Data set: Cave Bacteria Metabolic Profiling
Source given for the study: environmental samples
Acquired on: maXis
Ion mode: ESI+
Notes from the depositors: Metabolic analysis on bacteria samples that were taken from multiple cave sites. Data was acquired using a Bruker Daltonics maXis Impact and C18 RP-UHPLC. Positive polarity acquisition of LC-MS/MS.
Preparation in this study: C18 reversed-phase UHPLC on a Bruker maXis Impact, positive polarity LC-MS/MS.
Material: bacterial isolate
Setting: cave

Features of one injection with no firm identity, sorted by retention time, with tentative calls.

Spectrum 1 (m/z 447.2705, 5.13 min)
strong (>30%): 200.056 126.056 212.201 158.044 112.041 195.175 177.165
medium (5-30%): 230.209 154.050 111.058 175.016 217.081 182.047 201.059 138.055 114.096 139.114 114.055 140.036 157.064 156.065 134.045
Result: Small ions: 112.041 C5H6NO2+.

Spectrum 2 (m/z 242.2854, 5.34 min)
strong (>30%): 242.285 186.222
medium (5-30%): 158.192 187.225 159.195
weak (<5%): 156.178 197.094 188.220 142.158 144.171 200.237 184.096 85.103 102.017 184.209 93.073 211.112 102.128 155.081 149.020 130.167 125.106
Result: Best ion formula, uncertain: C16H36N+. Likely class: Organonitrogen compounds.
Annotated peaks: 85.103 C6H13+; 102.128 C6H16N+; 142.158 C9H20N+; 158.192 C10H24N+ (loss of C6H12); 186.222 C12H28N+ (loss of C4H8); 200.237 C13H30N+ (loss of C3H6); 242.285 C16H36N+ (precursor)

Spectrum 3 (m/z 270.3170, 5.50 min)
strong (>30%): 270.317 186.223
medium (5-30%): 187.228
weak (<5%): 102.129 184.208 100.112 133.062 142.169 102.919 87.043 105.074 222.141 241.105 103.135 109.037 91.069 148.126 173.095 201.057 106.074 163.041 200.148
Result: Best ion formula, uncertain: C18H40N+. Likely class: Organonitrogen compounds.
Annotated peaks: 100.112 C6H14N+; 102.129 C6H16N+; 184.208 C12H26N+ (loss of C6H14); 186.223 C12H28N+ (loss of C6H12); 270.317 C18H40N+ (precursor)

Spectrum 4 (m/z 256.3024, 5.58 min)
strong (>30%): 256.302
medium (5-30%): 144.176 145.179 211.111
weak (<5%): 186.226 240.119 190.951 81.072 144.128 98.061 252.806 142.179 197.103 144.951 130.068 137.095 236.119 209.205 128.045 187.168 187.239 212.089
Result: Best ion formula, uncertain: C17H38N+. This scan alone may not settle the call.
Annotated peaks: 144.176 C9H22N+; 256.302 C17H38N+ (precursor)

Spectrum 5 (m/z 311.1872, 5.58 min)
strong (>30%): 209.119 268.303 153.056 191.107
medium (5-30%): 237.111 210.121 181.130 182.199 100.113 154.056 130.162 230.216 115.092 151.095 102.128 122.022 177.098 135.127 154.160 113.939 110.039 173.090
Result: Composition C17H27O5+; not identified further. This scan alone may not settle the call. Much of the strong signal is not assigned to this ion.

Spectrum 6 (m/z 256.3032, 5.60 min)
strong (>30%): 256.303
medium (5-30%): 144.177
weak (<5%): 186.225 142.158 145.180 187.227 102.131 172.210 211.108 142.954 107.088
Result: Small ions: 144.177 C9H22N+.

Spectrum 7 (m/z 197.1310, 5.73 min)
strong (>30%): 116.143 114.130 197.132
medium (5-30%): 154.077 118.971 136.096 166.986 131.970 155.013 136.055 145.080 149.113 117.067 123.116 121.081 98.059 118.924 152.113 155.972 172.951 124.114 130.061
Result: Small ions: 116.143 C7H18N+.

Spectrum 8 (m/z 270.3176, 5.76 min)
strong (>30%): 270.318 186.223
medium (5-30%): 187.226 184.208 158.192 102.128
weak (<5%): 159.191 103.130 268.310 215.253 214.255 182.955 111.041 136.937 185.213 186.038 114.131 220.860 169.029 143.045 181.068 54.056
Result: Best ion formula, uncertain: C18H40N+. This scan alone may not settle the call.
Annotated peaks: 102.128 C6H16N+; 158.192 C10H24N+; 186.223 C12H28N+ (loss of C6H12); 270.318 C18H40N+ (precursor)

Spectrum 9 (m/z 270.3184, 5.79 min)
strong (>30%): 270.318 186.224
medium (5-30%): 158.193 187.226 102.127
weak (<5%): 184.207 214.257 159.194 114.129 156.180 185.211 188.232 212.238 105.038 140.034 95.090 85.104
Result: Best ion formula, uncertain: C18H40N+. This scan alone may not settle the call.
Annotated peaks: 102.127 C6H16N+; 184.207 C12H26N+ (loss of C6H14); 186.224 C12H28N+ (loss of C6H12); 270.318 C18H40N+ (precursor)

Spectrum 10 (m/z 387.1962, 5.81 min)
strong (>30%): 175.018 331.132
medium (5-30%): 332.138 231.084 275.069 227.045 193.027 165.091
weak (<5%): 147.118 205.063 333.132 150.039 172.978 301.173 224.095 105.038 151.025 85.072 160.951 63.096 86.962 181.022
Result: Best ion formula, uncertain: C19H32O6P+.

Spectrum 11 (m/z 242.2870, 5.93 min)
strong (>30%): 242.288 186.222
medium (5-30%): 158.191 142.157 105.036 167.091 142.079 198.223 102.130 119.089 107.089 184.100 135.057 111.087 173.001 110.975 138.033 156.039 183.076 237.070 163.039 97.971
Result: Small ions: 158.191 C10H24N+, 102.130 C6H16N+.

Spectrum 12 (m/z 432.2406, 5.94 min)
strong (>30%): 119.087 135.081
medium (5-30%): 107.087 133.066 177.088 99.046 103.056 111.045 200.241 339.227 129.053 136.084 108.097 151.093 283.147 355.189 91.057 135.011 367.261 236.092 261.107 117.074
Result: Best ion formula, uncertain: C24H34NO6+.
Annotated peaks: 99.046 C5H7O2+; 103.056 C8H7+; 107.087 C8H11+; 111.045 C6H7O2+; 119.087 C9H11+; 133.066 C9H9O+; 135.081 C9H11O+; 236.092 C12H14NO4+; 283.147 C22H19+; 355.189 C22H27O4+ (loss of C2H7NO2)

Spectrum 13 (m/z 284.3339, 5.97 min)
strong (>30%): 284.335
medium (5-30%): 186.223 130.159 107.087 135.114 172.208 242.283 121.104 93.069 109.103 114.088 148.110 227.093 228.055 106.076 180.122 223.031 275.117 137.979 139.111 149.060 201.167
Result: Best ion formula, uncertain: C19H42N+. This scan alone may not settle the call. Much of the strong signal is not assigned to this ion.

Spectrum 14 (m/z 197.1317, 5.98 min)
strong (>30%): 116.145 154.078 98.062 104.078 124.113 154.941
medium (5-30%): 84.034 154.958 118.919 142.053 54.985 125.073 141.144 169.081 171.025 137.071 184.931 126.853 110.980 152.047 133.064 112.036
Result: Small ions: 125.073 C6H9N2O+, 124.113 C8H14N+, 116.145 C7H18N+.

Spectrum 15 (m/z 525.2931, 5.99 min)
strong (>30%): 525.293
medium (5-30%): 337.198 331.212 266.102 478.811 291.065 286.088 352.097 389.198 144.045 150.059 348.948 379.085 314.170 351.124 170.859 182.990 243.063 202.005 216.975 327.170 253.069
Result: Best ion formula, uncertain: C23H46N2O9P+. Another ion of the same compound would help confirm this.
Annotated peaks: 144.045 C9H6NO+; 266.102 C13H16NO5+; 314.170 C12H29NO6P+; 327.170 C12H28N2O6P+; 351.124 C14H24O8P+; 525.293 C23H46N2O9P+ (precursor)
